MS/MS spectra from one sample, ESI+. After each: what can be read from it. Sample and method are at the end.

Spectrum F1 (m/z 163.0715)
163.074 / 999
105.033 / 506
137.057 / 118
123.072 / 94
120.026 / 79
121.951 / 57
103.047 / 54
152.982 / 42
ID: No confident formula. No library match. Elutes at 299 s.

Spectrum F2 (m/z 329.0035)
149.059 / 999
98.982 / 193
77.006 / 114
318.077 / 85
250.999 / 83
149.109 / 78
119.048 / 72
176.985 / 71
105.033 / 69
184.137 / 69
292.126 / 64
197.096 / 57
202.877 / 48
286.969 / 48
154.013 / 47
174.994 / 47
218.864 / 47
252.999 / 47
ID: [M+K]+ of C10H14N2O4S2; best candidate, uncertain: sultiame, NS(=O)(=O)c1ccc(N2CCCCS2(=O)=O)cc1. A better scan would help confirm this. Confidence 0.56. Elutes at 285 s.
Assigned peaks: m/z 174.994 C3H8KN2O2S+ | m/z 154.013 C6H4NO4+ | m/z 149.059 C9H9O2+ | m/z 119.048 C8H7O+ | m/z 105.033 C7H5O+ | m/z 77.006 C2H5OS+
Chance of each structure for C10H14N2O4S2 [M+K]+: sultiame, NS(=O)(=O)c1ccc(N2CCCCS2(=O)=O)cc1 (56%) | other (44%)

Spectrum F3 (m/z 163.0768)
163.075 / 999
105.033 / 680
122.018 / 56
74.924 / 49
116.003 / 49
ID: Best ion formula, uncertain: C10H11O2+. Confidence 0.54. Elutes at 282 s.
Assigned peaks: m/z 163.075 C10H11O2+ (precursor) | m/z 105.033 C7H5O+ loss of C3H6O
Chance of each structure for C10H10O2 [M+H]+: Allyl benzoate, C=CCOC(=O)c1ccccc1 (28%) | other (72%)

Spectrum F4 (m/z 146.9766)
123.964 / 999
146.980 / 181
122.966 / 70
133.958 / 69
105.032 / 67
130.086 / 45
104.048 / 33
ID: Reads as inorganic or metal-containing ion. Confidence 0.80. Elutes at 308 s.

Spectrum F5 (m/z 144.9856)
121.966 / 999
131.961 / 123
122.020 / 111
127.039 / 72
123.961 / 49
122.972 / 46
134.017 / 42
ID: Best ion formula, uncertain: C5H2N2NaS+. Some main peaks are unassigned, so the spectrum may be mixed. Elutes at 247 s.

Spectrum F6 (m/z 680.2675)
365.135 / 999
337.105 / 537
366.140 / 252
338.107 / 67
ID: Ranked ion formulas (unconfirmed): C34H43NNaO12+ (85% of fragment height). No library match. Elutes at 410 s.

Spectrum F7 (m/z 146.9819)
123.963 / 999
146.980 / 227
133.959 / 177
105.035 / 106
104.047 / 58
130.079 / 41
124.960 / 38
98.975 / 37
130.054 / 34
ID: Reads as inorganic or metal-containing ion. Confidence 0.80. Elutes at 319 s.

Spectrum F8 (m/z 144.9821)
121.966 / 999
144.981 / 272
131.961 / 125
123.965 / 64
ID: Reads as inorganic or metal-containing ion. Confidence 0.80. Elutes at 370 s.

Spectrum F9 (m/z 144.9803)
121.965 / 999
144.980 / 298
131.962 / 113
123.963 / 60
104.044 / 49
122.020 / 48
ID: Reads as inorganic or metal-containing ion. Confidence 0.80. Elutes at 317 s.

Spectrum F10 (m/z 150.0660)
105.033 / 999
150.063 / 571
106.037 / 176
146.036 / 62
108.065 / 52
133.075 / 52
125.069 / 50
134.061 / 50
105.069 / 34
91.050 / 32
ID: Best ion formula, uncertain: C7H8N3O+. Elutes at 307 s.

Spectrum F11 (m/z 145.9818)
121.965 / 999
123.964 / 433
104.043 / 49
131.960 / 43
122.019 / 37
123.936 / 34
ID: Reads as inorganic or metal-containing ion. Confidence 0.80. Elutes at 315 s.

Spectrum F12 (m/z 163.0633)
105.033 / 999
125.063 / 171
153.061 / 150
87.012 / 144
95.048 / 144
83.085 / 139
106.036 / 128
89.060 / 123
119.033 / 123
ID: Small ions: 83.085 C6H11+. No confident formula. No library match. Elutes at 261 s.

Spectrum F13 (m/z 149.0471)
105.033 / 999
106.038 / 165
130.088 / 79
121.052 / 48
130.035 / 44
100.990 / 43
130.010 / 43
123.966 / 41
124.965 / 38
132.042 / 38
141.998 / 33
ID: Ranked ion formulas (unconfirmed): C6H5N4O+ (43% of fragment height). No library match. Elutes at 270 s.

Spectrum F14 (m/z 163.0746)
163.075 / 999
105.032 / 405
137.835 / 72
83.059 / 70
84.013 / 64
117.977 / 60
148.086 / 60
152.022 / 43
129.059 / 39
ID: Best ion formula, uncertain: C10H11O2+. A better scan would help confirm this. Elutes at 303 s.

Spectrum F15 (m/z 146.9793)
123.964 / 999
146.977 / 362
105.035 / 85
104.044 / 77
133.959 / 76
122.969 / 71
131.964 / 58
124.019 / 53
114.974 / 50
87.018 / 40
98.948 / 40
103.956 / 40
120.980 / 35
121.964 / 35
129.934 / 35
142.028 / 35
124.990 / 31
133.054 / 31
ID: Reads as inorganic or metal-containing ion. Confidence 0.80. Elutes at 277 s.

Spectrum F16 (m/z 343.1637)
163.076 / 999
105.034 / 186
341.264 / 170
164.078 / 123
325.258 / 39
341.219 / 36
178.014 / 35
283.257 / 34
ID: Ranked ion formulas (unconfirmed): C19H23N2O4+ (54% of fragment height). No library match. Elutes at 389 s.

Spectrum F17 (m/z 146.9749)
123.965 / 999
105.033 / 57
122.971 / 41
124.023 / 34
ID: Reads as inorganic or metal-containing ion. Confidence 0.80. Elutes at 340 s.

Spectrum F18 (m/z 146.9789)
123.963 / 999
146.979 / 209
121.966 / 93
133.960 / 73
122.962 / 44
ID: Reads as inorganic or metal-containing ion. Confidence 0.80. Elutes at 347 s.

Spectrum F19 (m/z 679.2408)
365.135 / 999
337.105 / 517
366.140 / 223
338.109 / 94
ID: Best ion formula, uncertain: C35H35N8O5S+. A better scan would help confirm this. Confidence 0.73. Elutes at 420 s.
Chance of each structure for C35H34N8O5S [M+H]+: [C-]#[N+]C(=Cc1cc2c(s1)-c1ccc(N(C)CCOC(=O)NCc3ccc(COc4nc(N)nc5nc[nH]c45)cc3)cc1C2(C)C)C(=O)OC (15%) | COC(=O)C(C#N)=Cc1cc2c(s1)-c1ccc(N(C)CCOC(=O)NCc3ccc(COc4nc(N)nc5nc[nH]c45)cc3)cc1C2(C)C (7%) | other (78%)

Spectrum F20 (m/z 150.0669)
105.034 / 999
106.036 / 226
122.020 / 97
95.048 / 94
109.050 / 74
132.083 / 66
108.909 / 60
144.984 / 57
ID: Best ion formula, uncertain: C6H13O2S+. The selected precursor is its M+1 isotope peak. Elutes at 338 s.

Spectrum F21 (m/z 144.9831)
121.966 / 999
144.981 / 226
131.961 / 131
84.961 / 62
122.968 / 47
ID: Reads as inorganic or metal-containing ion. Confidence 0.80. Elutes at 327 s.

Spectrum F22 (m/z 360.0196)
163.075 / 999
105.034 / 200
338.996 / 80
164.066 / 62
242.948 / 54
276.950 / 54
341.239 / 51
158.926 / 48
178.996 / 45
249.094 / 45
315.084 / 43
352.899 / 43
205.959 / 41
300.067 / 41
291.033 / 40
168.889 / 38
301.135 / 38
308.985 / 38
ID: Ranked ion formulas (unconfirmed): C12H15BrN3O5+ (56% of fragment height). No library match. Elutes at 308 s.

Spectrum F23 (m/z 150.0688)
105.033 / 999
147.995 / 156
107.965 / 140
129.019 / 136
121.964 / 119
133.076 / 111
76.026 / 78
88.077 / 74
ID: Small ions: 88.077 C4H10NO+. No confident formula. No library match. Elutes at 353 s.

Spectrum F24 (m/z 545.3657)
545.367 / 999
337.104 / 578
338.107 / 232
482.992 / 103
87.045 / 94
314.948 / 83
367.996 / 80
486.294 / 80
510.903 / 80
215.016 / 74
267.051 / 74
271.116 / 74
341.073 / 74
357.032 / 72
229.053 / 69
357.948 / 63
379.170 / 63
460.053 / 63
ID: Precursor loses C3H9N to 486.294. Small ions: 87.045 C4H7O2+. No confident formula. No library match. Elutes at 329 s.

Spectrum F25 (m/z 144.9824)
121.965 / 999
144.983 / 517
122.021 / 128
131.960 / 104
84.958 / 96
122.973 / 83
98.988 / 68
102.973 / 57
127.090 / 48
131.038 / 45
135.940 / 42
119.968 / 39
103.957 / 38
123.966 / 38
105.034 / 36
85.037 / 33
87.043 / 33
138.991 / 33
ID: Best ion formula, uncertain: C5H2N2NaS+. A better scan would help confirm this. Some main peaks are unassigned, so the spectrum may be mixed. Elutes at 251 s.

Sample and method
MS platform: impact
Run type: standard
Method: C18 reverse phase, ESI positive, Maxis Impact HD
Title: Malawi Legume Study
